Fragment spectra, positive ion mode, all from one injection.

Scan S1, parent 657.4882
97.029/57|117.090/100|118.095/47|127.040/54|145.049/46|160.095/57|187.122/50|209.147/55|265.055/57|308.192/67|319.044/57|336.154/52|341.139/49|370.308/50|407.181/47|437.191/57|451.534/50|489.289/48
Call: Ion formula probably C33H69O12+. The call may need more than this one scan. Retention 354 s.

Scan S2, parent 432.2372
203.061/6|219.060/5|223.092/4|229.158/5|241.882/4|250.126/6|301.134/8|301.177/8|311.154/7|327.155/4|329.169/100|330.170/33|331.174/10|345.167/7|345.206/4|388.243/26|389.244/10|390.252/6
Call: Ion formula probably C22H35NNaO6+. Retention 327 s.
Peak assignments: 223.092 = C10H16NaO4+ | 250.126 = C10H20NO6+ | 327.155 = C18H24NaO4+ | 329.169 = C18H26NaO4+ | 388.243 = C21H35NNaO4+ loss of CO2

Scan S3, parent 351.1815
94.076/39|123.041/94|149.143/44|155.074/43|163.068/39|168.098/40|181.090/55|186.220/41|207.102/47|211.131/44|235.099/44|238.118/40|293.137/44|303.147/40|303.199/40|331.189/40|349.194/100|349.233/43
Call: Ion formula probably C17H28NaO6+. The call may need more than this one scan. Some main peaks are unassigned, so the spectrum may be mixed. Retention 729 s.

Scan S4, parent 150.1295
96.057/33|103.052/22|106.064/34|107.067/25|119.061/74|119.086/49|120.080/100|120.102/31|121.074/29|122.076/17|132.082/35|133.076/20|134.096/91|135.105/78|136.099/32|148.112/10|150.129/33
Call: Ion formula probably C10H16N+. This scan alone may not settle the call. Retention 767 s.
Peak assignments: 106.064 = C7H8N+ loss of C3H8 | 119.086 = C9H11+ loss of CH5N | 120.080 = C8H10N+ loss of C2H6 | 134.096 = C9H12N+ loss of CH4 | 150.129 = C10H16N+ (precursor)

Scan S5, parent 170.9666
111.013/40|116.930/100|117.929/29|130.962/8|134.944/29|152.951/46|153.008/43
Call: Likely inorganic or metal-containing ion. This scan alone may not settle the call. Retention 99 s.

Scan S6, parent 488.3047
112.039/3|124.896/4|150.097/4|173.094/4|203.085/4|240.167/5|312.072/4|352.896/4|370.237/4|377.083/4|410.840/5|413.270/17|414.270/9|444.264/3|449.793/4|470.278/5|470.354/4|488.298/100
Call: Ion formula probably C26H43NNaO6+. This scan alone may not settle the call. Retention 300 s.

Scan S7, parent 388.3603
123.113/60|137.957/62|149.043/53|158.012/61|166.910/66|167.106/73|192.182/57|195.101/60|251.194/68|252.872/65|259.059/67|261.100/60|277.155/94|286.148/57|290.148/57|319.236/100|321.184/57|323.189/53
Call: Ion formula probably C24H47NNaO+. Another ion of the same compound would help confirm this. Some main peaks are unassigned, so the spectrum may be mixed. Retention 599 s.

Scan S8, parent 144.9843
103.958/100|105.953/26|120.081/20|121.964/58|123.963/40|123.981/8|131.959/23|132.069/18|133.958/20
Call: Likely inorganic or metal-containing ion. Retention 604 s.

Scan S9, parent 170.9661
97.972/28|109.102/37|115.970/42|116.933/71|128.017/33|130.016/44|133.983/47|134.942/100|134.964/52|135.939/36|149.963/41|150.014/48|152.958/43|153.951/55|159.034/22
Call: Ion formula probably C3H8BrO3+. Another ion of the same compound would help confirm this. Some main peaks are unassigned, so the spectrum may be mixed. Retention 167 s.

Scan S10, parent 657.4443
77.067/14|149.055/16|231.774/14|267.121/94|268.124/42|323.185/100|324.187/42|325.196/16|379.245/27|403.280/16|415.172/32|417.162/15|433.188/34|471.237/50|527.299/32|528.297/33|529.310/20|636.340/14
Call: [M+H]+ of C39H60O8; best candidate, uncertain: CC(C)(C)c1cc(CCC(=O)OCC(CO)(CO)COC(=O)CCc2cc(C(C)(C)C)c(O)c(C(C)(C)C)c2)cc(C(C)(C)C)c1O. Likely class: Benzene and substituted derivatives. This scan alone may not settle the call. Retention 489 s.
Peak assignments: 267.121 = C14H19O5+ | 323.185 = C18H27O5+ | 325.196 = C25H25+ | 379.245 = C22H35O5+ | 403.280 = C25H39O4+ | 415.172 = C23H27O7+ | 433.188 = C23H29O8+ | 471.237 = C27H35O7+ | 527.299 = C31H43O7+ | 529.310 = C31H45O7+
Chance of each structure for C39H60O8 [M+H]+: CC(C)(C)c1cc(CCC(=O)OCC(CO)(CO)COC(=O)CCc2cc(C(C)(C)C)c(O)c(C(C)(C)C)c2)cc(C(C)(C)C)c1O: 0.53 | CC(C)(C)c1cc(CCC(=O)OCC(C)(COC(=O)CCc2cc(C(C)(C)C)c(O)c(C(C)(C)C)c2)C(O)O)cc(C(C)(C)C)c1O: 0.05 | other: 0.42

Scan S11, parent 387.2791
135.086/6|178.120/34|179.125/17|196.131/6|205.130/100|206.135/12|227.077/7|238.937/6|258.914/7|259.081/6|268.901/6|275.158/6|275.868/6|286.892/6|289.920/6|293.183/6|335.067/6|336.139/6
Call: Ion formula probably C20H36N4NaO2+. This scan alone may not settle the call. Retention 244 s.
Peak assignments: 178.120 = C9H17NNaO+ | 179.125 = C7H16N4Na+ | 196.131 = C9H19NNaO2+ | 205.130 = C10H18N2NaO+

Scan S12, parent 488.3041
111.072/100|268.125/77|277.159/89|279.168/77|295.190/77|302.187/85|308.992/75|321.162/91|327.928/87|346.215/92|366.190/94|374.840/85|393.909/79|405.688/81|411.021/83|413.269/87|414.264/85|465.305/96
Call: Ion formula probably C26H43NNaO6+. Another ion of the same compound would help confirm this. Some main peaks are unassigned, so the spectrum may be mixed. Retention 269 s.

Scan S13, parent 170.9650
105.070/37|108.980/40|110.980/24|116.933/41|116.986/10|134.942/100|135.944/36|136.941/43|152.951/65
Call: Likely inorganic or metal-containing ion. This scan alone may not settle the call. Retention 78 s.

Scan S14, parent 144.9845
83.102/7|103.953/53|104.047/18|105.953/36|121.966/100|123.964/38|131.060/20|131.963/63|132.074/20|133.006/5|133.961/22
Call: Likely inorganic or metal-containing ion. Retention 793 s.

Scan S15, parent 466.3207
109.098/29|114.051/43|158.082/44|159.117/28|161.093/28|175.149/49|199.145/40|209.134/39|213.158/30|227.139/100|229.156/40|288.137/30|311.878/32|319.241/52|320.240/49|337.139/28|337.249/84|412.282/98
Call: Ion formula probably C26H44NO6+. Some main peaks are unassigned, so the spectrum may be mixed. Retention 274 s.

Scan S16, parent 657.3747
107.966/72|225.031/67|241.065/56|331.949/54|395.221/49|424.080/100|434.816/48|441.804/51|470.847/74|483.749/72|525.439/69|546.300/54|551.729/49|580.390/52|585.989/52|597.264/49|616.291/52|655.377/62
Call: Ion formula probably C28H58NaO15+. Another ion of the same compound would help confirm this. Some main peaks are unassigned, so the spectrum may be mixed. Retention 241 s.

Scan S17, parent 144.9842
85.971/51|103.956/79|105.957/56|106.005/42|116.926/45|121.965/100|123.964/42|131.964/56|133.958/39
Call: Likely inorganic or metal-containing ion. Retention 521 s.

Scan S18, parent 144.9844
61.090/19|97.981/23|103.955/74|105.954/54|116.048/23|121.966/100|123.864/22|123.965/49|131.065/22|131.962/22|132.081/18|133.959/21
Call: Likely inorganic or metal-containing ion. Retention 669 s.

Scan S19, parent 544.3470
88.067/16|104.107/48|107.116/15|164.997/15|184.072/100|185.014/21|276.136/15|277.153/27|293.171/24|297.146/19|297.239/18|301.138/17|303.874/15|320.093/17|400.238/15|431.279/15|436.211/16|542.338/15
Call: Ion formula probably C28H51NO7P+. This scan alone may not settle the call. Retention 389 s.

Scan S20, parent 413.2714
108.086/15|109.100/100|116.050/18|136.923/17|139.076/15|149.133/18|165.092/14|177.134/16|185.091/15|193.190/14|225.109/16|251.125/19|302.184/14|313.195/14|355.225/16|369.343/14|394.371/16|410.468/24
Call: Ion formula probably C24H38NaO4+. This scan alone may not settle the call. Some main peaks are unassigned, so the spectrum may be mixed. Retention 553 s.

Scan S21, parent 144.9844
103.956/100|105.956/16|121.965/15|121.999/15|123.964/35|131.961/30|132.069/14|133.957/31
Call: Likely inorganic or metal-containing ion. Retention 636 s.

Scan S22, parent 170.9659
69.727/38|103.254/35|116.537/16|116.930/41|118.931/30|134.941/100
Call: Likely inorganic or metal-containing ion. Retention 157 s.

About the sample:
The study covers: Acropora, Porites
Acquired on: maXis
Transect sample: A
Extract: 70% methanol
Setting: Malden island
Material: coral or algae tissue disc
Method: maXis qTOF positive mode
Title: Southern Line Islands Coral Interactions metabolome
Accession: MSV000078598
